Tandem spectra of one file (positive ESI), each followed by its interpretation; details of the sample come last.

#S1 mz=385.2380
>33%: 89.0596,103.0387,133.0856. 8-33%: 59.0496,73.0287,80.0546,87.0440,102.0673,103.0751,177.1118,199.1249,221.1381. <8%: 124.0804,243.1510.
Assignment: Small ions: 103.0387 C4H7O3+, 89.0596 C4H9O2+, 87.0440 C4H7O2+. The spectrum may be mixed. RT = 476 s CE 30.

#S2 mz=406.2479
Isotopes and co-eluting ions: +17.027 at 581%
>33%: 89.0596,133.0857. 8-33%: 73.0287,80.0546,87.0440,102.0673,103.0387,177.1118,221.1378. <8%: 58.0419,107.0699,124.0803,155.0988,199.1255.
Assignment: Small ions: 89.0596 C4H9O2+, 87.0440 C4H7O2+, 73.0287 C3H5O2+. RT = 482 s CE 30.

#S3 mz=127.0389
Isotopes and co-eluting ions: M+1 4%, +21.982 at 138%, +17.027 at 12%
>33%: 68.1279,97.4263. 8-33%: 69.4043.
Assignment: Ion formula probably C6H7O3+. This scan alone may not settle the call. Some main peaks are unassigned, so the spectrum may be mixed. RT = 486 s CE 30.

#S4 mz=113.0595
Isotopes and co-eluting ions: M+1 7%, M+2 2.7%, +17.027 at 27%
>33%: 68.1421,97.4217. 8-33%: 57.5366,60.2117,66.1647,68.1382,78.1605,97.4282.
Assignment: Ion formula probably C6H9O2+. This scan alone may not settle the call. Some main peaks are unassigned, so the spectrum may be mixed. RT = 482 s CE 30.

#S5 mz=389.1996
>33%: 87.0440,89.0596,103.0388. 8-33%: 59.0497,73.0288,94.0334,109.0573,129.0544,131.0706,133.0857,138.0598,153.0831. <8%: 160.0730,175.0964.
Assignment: Small ions: 103.0388 C4H7O3+, 89.0596 C4H9O2+, 87.0440 C4H7O2+. The spectrum may be mixed. RT = 485 s CE 30.

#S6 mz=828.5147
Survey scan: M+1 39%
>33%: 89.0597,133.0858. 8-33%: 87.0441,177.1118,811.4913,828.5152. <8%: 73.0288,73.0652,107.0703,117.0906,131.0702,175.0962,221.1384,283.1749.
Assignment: Main product ions: 89.0597 C4H9O2+, 87.0441 C4H7O2+. Tentatively OCCOCCOCCOCCOCCOCCOCCOCCOCCOCCOCCOCCOCCOCCOCCOCCOCCOCCO (C36H74O19, [M+NH4]+). RT = 484 s CE 30.
Structure candidates for C36H74O19 [M+NH4]+, most likely first: OCCOCCOCCOCCOCCOCCOCCOCCOCCOCCOCCOCCOCCOCCOCCOCCOCCOCCO (0.69) | something else (0.31)

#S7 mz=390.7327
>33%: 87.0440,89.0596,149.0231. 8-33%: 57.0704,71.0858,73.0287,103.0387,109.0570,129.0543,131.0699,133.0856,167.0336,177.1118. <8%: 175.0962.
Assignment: Small ions: 89.0596 C4H9O2+, 87.0440 C4H7O2+, 71.0858 C5H11+. The spectrum may be mixed. RT = 480 s CE 30.

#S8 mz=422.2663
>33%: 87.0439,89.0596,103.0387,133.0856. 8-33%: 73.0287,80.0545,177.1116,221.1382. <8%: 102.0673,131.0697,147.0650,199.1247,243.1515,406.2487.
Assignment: Tentative formulas, best first: C20H41NO6P+ 0.56. If right, neutral C20H40NO6P, [M+H]+. If C20H41NO6P+: fragment formulas: 103.0387 C4H7O3+, 89.0596 C4H9O2+. The spectrum may be mixed. RT = 481 s CE 30.

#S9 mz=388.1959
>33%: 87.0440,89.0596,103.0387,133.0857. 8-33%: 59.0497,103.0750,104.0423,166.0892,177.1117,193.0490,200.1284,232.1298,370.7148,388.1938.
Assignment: Tentative formulas, best first: C18H30NO8+ 0.90. If right, neutral C18H26O8, [M+NH4]+. If C18H30NO8+: main product ions: 193.0490 C10H9O4+, 177.1117 C8H17O4+, 103.0387 C4H7O3+, 89.0596 C4H9O2+, 87.0440 C4H7O2+, 59.0497 C3H7O+. The spectrum may be mixed. RT = 477 s CE 30.

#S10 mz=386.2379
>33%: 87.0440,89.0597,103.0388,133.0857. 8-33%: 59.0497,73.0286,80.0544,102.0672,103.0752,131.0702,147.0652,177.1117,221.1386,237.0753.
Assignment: Likely multiply charged ion. Another ion of the same compound would help confirm this. The spectrum may be mixed. RT = 483 s CE 30.

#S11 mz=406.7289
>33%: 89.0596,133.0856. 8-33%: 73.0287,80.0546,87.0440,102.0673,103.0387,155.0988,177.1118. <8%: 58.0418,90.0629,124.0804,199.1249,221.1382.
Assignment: Small ions: 89.0596 C4H9O2+, 87.0440 C4H7O2+, 73.0287 C3H5O2+. The spectrum may be mixed. RT = 485 s CE 30.

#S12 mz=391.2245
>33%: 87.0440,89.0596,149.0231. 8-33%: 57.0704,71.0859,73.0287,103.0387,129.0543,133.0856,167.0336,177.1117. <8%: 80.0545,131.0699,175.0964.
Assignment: Likely multiply charged ion. Another ion of the same compound would help confirm this. The spectrum may be mixed. RT = 480 s CE 30.

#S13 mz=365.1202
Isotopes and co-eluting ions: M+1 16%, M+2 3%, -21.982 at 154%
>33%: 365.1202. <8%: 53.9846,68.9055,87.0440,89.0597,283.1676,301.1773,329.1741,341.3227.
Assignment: Ion formula probably C16H22NaO8+. This scan alone may not settle the call. RT = 480 s CE 30.

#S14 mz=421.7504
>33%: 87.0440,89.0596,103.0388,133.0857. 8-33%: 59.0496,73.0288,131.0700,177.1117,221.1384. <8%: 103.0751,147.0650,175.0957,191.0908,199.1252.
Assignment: Small ions: 103.0388 C4H7O3+, 89.0596 C4H9O2+, 87.0440 C4H7O2+. The spectrum may be mixed. RT = 483 s CE 30.

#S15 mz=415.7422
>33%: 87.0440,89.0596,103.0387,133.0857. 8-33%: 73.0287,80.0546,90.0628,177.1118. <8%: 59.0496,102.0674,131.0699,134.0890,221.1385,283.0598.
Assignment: Small ions: 103.0387 C4H7O3+, 89.0596 C4H9O2+, 87.0440 C4H7O2+. The spectrum may be mixed. RT = 484 s CE 30.

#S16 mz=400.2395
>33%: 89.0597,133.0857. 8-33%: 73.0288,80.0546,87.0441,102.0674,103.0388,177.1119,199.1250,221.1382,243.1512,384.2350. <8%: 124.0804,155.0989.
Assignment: Small ions: 89.0597 C4H9O2+, 87.0441 C4H7O2+, 73.0288 C3H5O2+. The spectrum may be mixed. RT = 478 s CE 30.

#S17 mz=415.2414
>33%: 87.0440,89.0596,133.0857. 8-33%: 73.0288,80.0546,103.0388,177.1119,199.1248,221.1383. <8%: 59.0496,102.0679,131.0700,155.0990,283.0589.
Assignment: Tentative formulas, best first: C20H35N2O7+ 0.33. Small ions: 103.0388 C4H7O3+, 89.0596 C4H9O2+, 87.0440 C4H7O2+. The spectrum may be mixed. RT = 481 s CE 30.

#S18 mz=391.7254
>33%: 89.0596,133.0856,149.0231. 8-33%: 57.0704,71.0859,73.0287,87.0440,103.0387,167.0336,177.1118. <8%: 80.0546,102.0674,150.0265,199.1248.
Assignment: Small ions: 103.0387 C4H7O3+, 89.0596 C4H9O2+, 87.0440 C4H7O2+. The spectrum may be mixed. RT = 482 s CE 30.

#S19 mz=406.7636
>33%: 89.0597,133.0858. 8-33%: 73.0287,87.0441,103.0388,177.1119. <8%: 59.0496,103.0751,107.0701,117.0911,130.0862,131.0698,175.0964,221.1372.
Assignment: Small ions: 103.0388 C4H7O3+, 89.0597 C4H9O2+, 87.0441 C4H7O2+. The spectrum may be mixed. RT = 479 s CE 30.

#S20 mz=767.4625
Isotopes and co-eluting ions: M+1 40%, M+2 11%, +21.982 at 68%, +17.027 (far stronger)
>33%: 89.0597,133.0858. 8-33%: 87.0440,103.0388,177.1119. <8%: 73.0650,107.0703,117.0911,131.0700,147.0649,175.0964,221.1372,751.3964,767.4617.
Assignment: Likely HO-PEG17-OH, OCCOCCOCCOCCOCCOCCOCCOCCOCCOCCOCCOCCOCCOCCOCCOCCOCCO (C34H70O18, [M+H]+). Likely class: Organooxygen compounds. RT = 479 s CE 30.
Structure candidates for C34H70O18 [M+H]+, most likely first: HO-PEG17-OH, OCCOCCOCCOCCOCCOCCOCCOCCOCCOCCOCCOCCOCCOCCOCCOCCOCCO (0.79) | something else (0.21)

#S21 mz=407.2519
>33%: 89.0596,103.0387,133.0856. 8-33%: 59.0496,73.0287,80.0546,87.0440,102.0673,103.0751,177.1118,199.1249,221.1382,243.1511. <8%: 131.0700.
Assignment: Small ions: 103.0387 C4H7O3+, 89.0596 C4H9O2+, 87.0440 C4H7O2+. The spectrum may be mixed. RT = 486 s CE 30.

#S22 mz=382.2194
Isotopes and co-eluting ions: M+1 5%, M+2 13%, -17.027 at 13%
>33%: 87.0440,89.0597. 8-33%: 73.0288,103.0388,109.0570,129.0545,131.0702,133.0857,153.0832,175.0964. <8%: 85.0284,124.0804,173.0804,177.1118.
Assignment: Tentative formulas, best first: C18H33NNaO6+ 0.09. Small ions: 129.0545 C6H9O3+, 89.0597 C4H9O2+, 87.0440 C4H7O2+. RT = 478 s CE 30.

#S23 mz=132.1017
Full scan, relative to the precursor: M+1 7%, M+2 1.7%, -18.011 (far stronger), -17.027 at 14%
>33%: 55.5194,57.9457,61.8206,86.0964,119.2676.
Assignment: Ion formula C6H14NO2+; adduct and structure open. This scan alone may not settle the call. Some main peaks are unassigned, so the spectrum may be mixed. RT = 477 s CE 30.

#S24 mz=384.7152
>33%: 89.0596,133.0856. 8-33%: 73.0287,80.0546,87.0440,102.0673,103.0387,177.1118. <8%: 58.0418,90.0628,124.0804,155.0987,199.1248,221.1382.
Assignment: Small ions: 89.0596 C4H9O2+, 87.0440 C4H7O2+, 73.0287 C3H5O2+. The spectrum may be mixed. RT = 476 s CE 30.

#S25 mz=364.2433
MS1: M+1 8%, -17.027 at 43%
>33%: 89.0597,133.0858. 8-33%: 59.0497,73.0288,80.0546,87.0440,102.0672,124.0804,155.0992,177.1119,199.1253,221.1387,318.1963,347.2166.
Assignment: Mass differences fit NH3 to 347.2166. Small ions: 89.0597 C4H9O2+, 73.0288 C3H5O2+, 59.0497 C3H7O+. RT = 485 s CE 30.

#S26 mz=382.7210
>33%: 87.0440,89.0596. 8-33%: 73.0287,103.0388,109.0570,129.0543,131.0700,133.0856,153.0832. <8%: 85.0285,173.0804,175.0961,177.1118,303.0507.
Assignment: Small ions: 129.0543 C6H9O3+, 89.0596 C4H9O2+, 87.0440 C4H7O2+. The spectrum may be mixed. RT = 481 s CE 30.

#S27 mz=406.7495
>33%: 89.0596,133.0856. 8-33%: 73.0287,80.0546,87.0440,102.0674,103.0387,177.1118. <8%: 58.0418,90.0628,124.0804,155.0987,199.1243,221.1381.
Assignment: Small ions: 89.0596 C4H9O2+, 87.0440 C4H7O2+, 73.0287 C3H5O2+. The spectrum may be mixed. RT = 483 s CE 30.

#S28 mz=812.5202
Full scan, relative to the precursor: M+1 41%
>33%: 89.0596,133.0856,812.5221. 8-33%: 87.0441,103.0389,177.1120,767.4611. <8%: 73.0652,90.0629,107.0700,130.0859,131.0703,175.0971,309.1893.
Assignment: Ion C36H78NO18+, likely [M+NH4]+ of C36H74O18; structure open. Likely class: Organooxygen compounds. This scan alone may not settle the call. RT = 479 s CE 30.
Structure candidates for C36H74O18 [M+NH4]+, most likely first: CCC(COCCOCCOCCOCCOCCO)(COCCOCCOCCOCCOCCO)COCCOCCOCCOCCOCCO (0.29) | CCC(COCCOCCOCCOCCO)(COCCOCCOCCOCCO)COCCOCCOCCOCCOCCOCCOCCO (in silico) (0.04) | CCC(CO)(COCCOCCOCCOCCOCCOCCOCCO)COCCOCCOCCOCCOCCOCCOCCOCCO (in silico) (0.03) | something else (0.64)

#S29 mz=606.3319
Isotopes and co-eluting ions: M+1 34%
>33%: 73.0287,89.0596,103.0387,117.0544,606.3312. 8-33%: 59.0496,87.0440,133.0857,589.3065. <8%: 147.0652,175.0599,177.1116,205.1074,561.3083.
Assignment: Peaks explained: 103.0387 C4H7O3+, 89.0596 C4H9O2+, 73.0287 C3H5O2+. Ion C25H52NO15+, likely [M+NH4]+ of C25H48O15; structure open. Likely class: Carboxylic acids and derivatives. RT = 482 s CE 30.
Structure candidates for C25H48O15 [M+NH4]+, most likely first: O=COCCOCCOCCOCCOCCOCCOCCOCCOCCOCCOCCOCC(=O)O (in silico) (0.15) | COC(=O)COCCOCCOCCOCCOCCOCCOCCOCCOCCOCCOCC(=O)O (0.07) | something else (0.78)

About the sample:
Instrument: Thermo Scientific Q Exactive Plus
